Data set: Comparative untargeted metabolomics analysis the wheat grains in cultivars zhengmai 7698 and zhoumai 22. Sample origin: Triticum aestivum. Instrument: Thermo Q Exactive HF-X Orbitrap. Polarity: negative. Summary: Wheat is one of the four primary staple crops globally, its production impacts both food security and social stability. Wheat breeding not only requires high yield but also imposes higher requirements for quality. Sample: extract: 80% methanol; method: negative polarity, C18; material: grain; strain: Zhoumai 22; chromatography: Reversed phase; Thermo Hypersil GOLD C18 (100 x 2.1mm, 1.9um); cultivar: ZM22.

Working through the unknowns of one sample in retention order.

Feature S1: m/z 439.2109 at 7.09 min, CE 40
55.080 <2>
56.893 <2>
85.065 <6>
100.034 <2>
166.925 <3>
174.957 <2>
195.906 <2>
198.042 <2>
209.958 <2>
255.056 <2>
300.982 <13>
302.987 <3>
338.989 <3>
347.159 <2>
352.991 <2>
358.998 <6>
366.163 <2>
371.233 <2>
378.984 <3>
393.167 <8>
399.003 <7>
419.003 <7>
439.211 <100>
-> Precursor loses C2H6O to 393.167. No formula scored well. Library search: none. The spectrum may be mixed.

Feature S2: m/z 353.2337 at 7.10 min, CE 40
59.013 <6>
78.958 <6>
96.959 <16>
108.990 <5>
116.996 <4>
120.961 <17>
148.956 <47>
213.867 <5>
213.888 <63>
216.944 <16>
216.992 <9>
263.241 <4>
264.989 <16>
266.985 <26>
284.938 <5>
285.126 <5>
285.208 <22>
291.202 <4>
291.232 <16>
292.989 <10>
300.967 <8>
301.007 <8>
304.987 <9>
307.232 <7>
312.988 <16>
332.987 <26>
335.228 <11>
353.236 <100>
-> No formula scored well. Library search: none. The spectrum may be mixed.

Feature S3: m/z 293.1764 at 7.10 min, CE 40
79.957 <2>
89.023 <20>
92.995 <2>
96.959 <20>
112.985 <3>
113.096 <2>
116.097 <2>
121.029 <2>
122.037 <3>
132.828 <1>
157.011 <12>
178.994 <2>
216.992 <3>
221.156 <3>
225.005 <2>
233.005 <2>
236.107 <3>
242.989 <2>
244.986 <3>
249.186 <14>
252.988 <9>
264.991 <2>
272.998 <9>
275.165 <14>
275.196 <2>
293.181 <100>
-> Precursor loses H2O to 275.165. No formula scored well. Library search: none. The spectrum may be mixed.

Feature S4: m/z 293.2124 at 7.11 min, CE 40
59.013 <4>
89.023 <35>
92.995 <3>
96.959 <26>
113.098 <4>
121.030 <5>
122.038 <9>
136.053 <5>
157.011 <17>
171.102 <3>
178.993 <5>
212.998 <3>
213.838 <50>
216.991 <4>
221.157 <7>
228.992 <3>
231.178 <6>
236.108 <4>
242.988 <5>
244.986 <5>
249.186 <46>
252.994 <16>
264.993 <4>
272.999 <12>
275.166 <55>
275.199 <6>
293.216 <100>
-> Likely formula C18H30O3 ([M-H]-, ion C18H29O3-). The spectrum may be mixed.

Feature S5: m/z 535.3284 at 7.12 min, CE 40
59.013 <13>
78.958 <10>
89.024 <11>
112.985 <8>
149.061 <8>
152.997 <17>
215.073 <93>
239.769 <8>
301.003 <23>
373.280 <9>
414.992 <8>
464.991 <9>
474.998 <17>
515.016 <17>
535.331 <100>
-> No formula scored well. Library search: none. The spectrum may be mixed.

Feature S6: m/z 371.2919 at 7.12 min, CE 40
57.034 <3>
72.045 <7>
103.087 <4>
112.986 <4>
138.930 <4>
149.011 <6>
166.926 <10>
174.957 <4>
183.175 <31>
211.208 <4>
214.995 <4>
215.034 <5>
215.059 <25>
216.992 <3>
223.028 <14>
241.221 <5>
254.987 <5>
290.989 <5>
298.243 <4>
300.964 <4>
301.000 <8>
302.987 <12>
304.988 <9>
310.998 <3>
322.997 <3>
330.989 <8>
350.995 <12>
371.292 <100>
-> No formula scored well. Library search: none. The spectrum may be mixed.

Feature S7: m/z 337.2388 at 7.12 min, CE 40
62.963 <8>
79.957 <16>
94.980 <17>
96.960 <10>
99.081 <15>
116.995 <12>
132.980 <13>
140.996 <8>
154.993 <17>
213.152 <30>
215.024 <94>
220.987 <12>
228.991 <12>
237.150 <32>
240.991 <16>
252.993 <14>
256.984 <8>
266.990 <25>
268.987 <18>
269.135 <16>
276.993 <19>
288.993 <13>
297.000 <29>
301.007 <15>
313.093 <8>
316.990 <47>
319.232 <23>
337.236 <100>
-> Tentative composition C20H33O4-. Much of the strong signal is not assigned to this ion. The spectrum may be mixed.

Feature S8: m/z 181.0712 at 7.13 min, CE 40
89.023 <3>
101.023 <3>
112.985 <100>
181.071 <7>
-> Tentative composition C6H13O6-. Much of the strong signal is not assigned to this ion. The spectrum may be mixed.

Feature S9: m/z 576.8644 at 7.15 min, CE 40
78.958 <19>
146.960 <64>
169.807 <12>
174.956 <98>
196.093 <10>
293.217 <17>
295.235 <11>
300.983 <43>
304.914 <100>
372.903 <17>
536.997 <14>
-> Likely inorganic or metal-containing ion. The spectrum may be mixed.

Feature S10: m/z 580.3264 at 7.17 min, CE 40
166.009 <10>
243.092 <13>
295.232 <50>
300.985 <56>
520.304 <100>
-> Composition C27H51NO10P-; not identified further. A better scan would help confirm this.

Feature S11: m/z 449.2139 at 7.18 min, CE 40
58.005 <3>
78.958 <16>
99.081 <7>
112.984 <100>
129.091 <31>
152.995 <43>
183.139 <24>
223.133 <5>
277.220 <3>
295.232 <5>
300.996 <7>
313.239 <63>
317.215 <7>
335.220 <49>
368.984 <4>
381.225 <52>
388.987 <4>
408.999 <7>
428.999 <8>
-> No formula scored well. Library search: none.

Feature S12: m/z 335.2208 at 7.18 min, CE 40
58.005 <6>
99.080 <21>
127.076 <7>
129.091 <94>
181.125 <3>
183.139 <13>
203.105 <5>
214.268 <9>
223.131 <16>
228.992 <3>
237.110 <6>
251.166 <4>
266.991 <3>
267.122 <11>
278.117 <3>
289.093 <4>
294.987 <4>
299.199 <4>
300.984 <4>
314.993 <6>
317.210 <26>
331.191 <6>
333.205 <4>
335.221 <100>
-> Likely formula C20H32O4 ([M-H]-, ion C20H31O4-).
Assigned peaks: 99.080 C6H11O- | 127.076 C7H11O2- | 129.091 C7H13O2- | 183.139 C11H19O2- | 299.199 C20H27O2- | 317.210 C20H29O3- | 335.221 C20H31O4- precursor

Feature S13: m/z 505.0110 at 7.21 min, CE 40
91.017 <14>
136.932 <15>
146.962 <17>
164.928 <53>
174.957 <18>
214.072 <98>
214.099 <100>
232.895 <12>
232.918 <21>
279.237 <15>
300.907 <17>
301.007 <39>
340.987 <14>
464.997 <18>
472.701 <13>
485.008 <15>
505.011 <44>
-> Likely inorganic or metal-containing ion. A better scan would help confirm this. The spectrum may be mixed.

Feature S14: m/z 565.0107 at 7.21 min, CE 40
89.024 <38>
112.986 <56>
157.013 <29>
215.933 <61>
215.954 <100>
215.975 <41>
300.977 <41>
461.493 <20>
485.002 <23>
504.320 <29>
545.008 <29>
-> No formula scored well. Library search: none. The spectrum may be mixed.

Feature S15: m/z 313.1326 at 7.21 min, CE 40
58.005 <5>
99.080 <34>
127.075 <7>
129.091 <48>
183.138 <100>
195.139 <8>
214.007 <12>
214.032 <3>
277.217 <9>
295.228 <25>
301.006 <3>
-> Candidate ion formulas, none certain: C12H25O7S- (score 0.27, explains 52%). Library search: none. The spectrum may be mixed.
